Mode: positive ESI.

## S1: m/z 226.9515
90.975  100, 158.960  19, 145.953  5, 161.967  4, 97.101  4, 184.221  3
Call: Reads as inorganic or metal-containing ion. Confidence 0.80. tR 9.9 min.

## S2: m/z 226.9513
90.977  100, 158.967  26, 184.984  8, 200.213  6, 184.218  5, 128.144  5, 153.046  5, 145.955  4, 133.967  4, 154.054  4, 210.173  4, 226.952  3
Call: Reads as inorganic or metal-containing ion. Confidence 0.80. tR 10.0 min.

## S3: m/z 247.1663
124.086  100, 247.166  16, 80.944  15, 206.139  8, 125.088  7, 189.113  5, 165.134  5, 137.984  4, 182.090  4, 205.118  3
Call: Composition C12H19N6+; not identified further. A better scan would help confirm this. Confidence 0.95. tR 10.0 min.

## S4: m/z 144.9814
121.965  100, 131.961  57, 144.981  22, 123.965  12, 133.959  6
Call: Reads as inorganic or metal-containing ion. Confidence 0.80. tR 9.9 min.

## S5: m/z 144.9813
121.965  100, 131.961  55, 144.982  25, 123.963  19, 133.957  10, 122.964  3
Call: Reads as inorganic or metal-containing ion. Confidence 0.80. tR 9.8 min.

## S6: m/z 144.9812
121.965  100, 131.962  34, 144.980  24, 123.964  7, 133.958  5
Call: Reads as inorganic or metal-containing ion. Confidence 0.80. tR 9.9 min.

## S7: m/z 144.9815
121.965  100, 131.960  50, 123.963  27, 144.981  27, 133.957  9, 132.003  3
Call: Reads as inorganic or metal-containing ion. Confidence 0.80. tR 9.8 min.

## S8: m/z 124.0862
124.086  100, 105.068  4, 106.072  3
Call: Composition C6H10N3+; not identified further. A better scan would help confirm this. tR 9.9 min.

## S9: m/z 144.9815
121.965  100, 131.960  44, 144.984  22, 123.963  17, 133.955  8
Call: Reads as inorganic or metal-containing ion. Confidence 0.80. tR 9.8 min.

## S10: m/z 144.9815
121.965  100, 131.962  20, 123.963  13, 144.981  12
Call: Reads as inorganic or metal-containing ion. Confidence 0.80. tR 9.8 min.

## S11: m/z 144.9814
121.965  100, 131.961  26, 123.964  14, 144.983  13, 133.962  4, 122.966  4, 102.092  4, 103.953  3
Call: Reads as inorganic or metal-containing ion. Confidence 0.80. tR 9.8 min.

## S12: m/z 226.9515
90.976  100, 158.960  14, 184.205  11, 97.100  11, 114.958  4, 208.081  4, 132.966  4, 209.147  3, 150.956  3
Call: Likely salt cluster ion: C3HO4F3Na3+. Confidence 0.97. tR 10.0 min.

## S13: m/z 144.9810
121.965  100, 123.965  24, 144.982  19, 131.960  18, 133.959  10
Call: Reads as inorganic or metal-containing ion. Confidence 0.80. tR 9.8 min.

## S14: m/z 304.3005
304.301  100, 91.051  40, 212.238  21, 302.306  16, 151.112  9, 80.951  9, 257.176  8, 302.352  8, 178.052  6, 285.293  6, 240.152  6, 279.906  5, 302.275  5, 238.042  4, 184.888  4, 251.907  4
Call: Composition C21H38N+; not identified further. tR 9.9 min.

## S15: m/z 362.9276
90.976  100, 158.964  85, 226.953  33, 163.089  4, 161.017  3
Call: Likely salt cluster ion: C2H9O10SNa6+. Confidence 0.97. tR 10.0 min.

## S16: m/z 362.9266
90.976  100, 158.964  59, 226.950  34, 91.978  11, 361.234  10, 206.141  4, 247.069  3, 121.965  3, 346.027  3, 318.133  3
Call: Reads as inorganic or metal-containing ion. Confidence 0.80. tR 10.0 min.

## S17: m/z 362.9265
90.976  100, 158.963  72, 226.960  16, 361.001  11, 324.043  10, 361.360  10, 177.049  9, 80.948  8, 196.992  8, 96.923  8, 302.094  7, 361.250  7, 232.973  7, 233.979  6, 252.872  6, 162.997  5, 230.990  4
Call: Likely salt cluster ion: C5H5O10Na6+. A better scan would help confirm this. Confidence 0.92. tR 9.9 min.

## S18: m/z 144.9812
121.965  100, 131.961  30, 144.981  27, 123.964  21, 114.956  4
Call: Reads as inorganic or metal-containing ion. Confidence 0.80. tR 9.8 min.

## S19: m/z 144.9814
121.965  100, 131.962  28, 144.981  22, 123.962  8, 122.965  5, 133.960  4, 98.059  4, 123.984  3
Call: Reads as inorganic or metal-containing ion. Confidence 0.80. tR 9.8 min.

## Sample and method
Study organism: Homo sapiens
Acquired on: maXis
Study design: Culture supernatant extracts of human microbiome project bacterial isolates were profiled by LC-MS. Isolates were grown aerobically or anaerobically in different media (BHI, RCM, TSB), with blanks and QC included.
Extract: SPE, 100% methanol elution
Method: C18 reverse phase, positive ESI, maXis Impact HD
Strain: Propionibacterium acnes HL072PA1
Medium: reinforced clostridial medium
Setting: anaerobic
Material: culture supernatant
Data set: HMP cultures full set
Keywords: bacteria, cultures, gut
MassIVE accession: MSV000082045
